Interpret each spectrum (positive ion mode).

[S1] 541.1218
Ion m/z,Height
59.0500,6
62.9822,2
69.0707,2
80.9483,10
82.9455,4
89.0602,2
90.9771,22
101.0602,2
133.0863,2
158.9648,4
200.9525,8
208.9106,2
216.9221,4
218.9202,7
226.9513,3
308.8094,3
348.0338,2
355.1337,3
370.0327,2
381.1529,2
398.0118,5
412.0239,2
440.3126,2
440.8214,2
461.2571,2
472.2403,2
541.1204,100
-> Fragments with one fitting formula: 133.0863 C6H13O3+, 101.0602 C5H9O2+, 89.0602 C4H9O2+. Retention time: 78.1 min.

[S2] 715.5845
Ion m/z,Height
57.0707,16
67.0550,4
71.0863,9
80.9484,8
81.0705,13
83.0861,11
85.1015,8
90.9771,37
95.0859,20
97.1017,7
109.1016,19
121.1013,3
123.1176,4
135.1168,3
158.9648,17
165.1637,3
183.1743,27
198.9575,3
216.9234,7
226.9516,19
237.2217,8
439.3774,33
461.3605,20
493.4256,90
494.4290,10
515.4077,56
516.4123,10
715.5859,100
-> Tentative composition C43H80NaO6+. The call may need more than this one scan. Retention time: 78.2 min.
Peak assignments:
- 715.5859 C43H80NaO6+ precursor
- 515.4077 C31H56NaO4+
- 461.3605 C27H50NaO4+
- 439.3774 C25H52NaO4+
- 237.2217 C16H29O+
- 183.1743 C12H23O+
- 123.1176 C9H15+
- 109.1016 C8H13+
- 97.1017 C7H13+
- 95.0859 C7H11+
- 85.1015 C6H13+
- 83.0861 C6H11+
- 81.0705 C6H9+
- 71.0863 C5H11+
- 67.0550 C5H7+
- 57.0707 C4H9+

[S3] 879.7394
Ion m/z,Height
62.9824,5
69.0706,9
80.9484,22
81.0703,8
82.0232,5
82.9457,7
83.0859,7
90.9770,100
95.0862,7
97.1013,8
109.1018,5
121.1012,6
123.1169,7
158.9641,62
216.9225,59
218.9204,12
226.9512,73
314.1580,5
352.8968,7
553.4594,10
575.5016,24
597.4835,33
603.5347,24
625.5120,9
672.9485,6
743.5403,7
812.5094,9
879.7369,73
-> Fragments with one fitting formula: 123.1169 C9H15+, 121.1012 C9H13+, 109.1018 C8H13+, 97.1013 C7H13+, 95.0862 C7H11+, 83.0859 C6H11+, 81.0703 C6H9+. Retention time: 78.2 min.

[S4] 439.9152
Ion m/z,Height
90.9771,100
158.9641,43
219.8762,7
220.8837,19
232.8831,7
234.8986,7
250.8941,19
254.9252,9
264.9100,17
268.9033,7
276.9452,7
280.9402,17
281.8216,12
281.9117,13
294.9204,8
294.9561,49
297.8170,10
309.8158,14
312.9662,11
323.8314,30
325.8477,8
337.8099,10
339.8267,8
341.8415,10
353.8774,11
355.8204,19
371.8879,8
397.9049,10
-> Reads as inorganic or metal-containing ion. Retention time: 78.2 min.

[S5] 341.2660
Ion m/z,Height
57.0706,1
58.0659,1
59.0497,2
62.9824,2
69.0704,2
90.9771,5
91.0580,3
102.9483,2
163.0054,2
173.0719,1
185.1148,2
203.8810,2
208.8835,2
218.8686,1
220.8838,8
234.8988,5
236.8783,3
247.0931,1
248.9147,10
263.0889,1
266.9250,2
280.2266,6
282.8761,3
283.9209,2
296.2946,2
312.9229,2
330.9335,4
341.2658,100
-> Fragments with one fitting formula: 69.0704 C5H9+, 59.0497 C3H7O+. Retention time: 78.3 min.

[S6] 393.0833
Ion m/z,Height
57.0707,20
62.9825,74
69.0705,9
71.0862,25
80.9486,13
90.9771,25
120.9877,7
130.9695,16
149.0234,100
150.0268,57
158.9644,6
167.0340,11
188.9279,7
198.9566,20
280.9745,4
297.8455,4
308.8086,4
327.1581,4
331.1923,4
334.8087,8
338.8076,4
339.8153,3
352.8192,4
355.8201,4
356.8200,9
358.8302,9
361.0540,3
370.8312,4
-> Fragments with one fitting formula: 149.0234 C8H5O3+, 71.0862 C5H11+, 69.0705 C5H9+. Possible markers: 149.0234 (phthalate). Retention time: 78.4 min.

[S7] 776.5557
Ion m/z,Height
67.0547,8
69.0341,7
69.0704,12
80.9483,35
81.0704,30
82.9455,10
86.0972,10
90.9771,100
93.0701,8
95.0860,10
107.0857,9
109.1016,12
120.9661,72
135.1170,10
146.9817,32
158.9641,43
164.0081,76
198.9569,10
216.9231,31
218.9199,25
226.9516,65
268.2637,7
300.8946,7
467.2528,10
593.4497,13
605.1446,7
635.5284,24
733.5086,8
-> Fragments with one fitting formula: 135.1170 C10H15+, 109.1016 C8H13+, 107.0857 C8H11+, 95.0860 C7H11+, 93.0701 C7H9+, 86.0972 C5H12N+, 81.0704 C6H9+, 69.0704 C5H9+, 69.0341 C4H5O+, 67.0547 C5H7+. Retention time: 78.4 min.

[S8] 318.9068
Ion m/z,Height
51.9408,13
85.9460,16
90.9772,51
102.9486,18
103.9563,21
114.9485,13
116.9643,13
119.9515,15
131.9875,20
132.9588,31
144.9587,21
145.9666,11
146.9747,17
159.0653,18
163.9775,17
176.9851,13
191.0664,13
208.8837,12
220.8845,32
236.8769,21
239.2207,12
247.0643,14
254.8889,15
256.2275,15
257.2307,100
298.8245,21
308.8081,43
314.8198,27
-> Reads as inorganic or metal-containing ion. Retention time: 78.4 min.

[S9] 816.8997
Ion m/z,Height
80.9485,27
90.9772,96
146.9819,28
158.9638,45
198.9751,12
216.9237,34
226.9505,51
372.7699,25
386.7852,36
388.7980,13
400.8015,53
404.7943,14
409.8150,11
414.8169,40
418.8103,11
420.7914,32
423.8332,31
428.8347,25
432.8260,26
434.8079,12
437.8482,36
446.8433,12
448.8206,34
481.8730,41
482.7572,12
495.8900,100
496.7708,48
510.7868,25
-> Unassigned. Retention time: 78.5 min.

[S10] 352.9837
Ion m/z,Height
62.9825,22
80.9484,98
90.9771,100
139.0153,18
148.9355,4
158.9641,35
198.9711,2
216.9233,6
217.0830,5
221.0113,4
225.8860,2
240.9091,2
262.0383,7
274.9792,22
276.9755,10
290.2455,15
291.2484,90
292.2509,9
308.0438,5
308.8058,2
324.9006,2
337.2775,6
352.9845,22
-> Reads as inorganic or metal-containing ion. Retention time: 78.5 min.

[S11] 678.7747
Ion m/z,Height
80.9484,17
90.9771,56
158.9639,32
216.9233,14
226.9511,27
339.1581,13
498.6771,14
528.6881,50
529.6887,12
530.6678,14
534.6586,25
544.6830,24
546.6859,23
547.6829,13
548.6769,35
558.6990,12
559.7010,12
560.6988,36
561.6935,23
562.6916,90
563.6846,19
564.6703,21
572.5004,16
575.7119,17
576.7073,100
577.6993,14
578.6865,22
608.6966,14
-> Reads as inorganic or metal-containing ion. Retention time: 78.5 min.

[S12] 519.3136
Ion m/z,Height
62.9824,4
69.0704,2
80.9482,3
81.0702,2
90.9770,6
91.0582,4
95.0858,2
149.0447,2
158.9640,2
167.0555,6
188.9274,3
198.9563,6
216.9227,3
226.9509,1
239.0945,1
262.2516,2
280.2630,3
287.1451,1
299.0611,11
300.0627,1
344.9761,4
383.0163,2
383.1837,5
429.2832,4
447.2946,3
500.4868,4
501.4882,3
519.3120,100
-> Fragments with one fitting formula: 95.0858 C7H11+, 81.0702 C6H9+, 69.0704 C5H9+. Retention time: 78.5 min.

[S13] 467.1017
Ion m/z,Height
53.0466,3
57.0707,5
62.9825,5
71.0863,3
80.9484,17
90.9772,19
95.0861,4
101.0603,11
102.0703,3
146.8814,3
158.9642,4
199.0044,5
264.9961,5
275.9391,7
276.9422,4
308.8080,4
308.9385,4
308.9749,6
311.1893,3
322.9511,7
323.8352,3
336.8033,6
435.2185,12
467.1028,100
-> Reads as inorganic or metal-containing ion. Retention time: 78.5 min.

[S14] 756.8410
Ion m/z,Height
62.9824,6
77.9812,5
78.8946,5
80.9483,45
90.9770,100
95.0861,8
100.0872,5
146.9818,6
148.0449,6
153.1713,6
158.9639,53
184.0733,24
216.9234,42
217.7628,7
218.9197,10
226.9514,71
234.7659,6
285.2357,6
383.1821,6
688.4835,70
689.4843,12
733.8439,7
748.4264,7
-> Fragments with one fitting formula: 100.0872 C4H10N3+, 95.0861 C7H11+. Retention time: 78.6 min.

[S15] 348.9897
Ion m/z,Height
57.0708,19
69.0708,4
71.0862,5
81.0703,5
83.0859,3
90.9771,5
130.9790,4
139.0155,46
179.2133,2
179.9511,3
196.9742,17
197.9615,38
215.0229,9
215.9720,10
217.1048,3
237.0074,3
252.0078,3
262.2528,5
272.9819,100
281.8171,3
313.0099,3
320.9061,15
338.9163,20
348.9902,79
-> Tentatively Tris(1-chloro-2-propyl)phosphate, CC(CCl)OP(=O)(OC(C)CCl)OC(C)CCl (C9H18Cl3O4P, [M+Na]+). Retention time: 78.6 min.

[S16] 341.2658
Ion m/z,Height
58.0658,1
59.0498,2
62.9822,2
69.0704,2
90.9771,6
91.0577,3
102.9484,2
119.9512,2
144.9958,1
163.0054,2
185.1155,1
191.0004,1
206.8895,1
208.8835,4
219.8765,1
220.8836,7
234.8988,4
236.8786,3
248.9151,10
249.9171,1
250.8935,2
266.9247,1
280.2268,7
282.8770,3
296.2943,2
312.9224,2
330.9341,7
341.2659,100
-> Fragments with one fitting formula: 69.0704 C5H9+, 59.0498 C3H7O+, 58.0658 C3H8N+. Retention time: 78.7 min.

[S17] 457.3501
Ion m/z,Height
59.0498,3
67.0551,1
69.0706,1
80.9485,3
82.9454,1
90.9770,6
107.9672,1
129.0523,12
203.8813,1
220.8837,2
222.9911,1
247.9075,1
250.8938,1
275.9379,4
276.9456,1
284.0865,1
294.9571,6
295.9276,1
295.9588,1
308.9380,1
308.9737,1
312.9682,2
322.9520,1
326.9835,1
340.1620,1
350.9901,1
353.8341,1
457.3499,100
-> Fragments with one fitting formula: 69.0706 C5H9+, 59.0498 C3H7O+. Retention time: 78.7 min.

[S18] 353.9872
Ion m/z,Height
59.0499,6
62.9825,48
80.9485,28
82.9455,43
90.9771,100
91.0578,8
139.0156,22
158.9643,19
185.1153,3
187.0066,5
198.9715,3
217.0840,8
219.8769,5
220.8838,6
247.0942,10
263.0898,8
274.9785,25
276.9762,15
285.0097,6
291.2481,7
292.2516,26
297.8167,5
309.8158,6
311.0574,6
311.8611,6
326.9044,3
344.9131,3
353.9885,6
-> Reads as inorganic or metal-containing ion. Retention time: 78.8 min.

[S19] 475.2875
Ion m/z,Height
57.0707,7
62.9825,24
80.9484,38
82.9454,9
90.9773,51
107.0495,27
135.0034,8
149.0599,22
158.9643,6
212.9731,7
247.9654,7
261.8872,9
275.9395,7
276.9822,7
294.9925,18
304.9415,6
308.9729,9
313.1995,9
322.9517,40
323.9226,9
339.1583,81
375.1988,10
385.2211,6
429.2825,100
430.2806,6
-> Losses from the precursor: CH2O2 to 429.2825. Fragments with one fitting formula: 107.0495 C7H7O+. Retention time: 78.8 min.

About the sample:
Organism: Vulcanidas insolatus
Acquired on: Q Exactive
Study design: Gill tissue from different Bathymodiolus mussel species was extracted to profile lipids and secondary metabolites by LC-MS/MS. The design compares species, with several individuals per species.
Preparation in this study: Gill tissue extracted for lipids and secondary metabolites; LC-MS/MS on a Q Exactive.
Material: gill tissue
Data set: Bathymodiolus comp
MassIVE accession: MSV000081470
